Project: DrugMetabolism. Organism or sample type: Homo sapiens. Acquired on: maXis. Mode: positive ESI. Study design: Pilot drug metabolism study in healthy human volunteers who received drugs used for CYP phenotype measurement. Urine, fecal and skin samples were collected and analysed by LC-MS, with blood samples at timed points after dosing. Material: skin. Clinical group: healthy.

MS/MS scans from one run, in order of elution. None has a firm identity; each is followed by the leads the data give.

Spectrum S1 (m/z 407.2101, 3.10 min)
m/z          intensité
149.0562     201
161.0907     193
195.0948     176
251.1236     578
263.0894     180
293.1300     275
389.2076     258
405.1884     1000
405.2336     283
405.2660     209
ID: Ion formula probably C22H31O7+. This scan alone may not settle the call.

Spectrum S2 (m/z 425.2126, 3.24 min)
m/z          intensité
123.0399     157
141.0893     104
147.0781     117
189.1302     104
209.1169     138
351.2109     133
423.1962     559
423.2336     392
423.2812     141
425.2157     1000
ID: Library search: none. No formula scored well. Losses from the precursor: C2H2O3 to 351.2109.

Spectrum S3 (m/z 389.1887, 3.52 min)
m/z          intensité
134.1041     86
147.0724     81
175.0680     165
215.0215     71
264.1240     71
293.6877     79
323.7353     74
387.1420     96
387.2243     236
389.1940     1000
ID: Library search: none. No formula scored well.

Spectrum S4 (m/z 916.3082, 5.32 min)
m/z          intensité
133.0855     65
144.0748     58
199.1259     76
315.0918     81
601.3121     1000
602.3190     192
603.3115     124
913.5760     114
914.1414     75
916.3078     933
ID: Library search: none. No formula scored well. By mass alone: 144.0748 C5H10N3O2+.
